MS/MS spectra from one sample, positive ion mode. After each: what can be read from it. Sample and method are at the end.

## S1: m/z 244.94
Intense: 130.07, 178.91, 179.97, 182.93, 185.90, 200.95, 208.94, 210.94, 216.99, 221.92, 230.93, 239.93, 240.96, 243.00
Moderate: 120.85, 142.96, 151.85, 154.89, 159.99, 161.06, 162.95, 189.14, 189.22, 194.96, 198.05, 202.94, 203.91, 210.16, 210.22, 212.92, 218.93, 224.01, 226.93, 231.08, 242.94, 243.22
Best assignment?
Reads as inorganic or metal-containing ion. Estimated probability 0.65. Retention 2925 s.

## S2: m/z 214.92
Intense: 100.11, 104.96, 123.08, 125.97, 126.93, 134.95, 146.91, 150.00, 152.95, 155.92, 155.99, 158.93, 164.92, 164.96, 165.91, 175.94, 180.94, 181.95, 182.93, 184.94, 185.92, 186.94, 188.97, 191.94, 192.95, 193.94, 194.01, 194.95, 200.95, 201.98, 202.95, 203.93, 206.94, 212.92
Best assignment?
Reads as inorganic or metal-containing ion. Estimated probability 0.65. Retention 2923 s.

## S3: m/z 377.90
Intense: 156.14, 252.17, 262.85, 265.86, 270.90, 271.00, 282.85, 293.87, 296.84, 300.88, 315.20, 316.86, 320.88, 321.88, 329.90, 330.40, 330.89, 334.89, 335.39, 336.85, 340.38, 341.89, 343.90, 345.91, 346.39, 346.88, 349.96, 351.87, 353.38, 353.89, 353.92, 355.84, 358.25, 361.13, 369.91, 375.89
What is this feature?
Reads as inorganic or metal-containing ion. Estimated probability 0.65. Retention 2914 s.

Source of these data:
Mass spectrometer: maXis
Study design: Mass spectrometry of mouse samples from a maternal immune stimulation model of autism. Samples cover feces, intestine, cecum, brain and serum, plus plant feed and control runs.
Run details: material: plant feed; run type: medium control; dose: 2 mg per 100 uL
Study: Autism MIA mouse model 20140808
Accession: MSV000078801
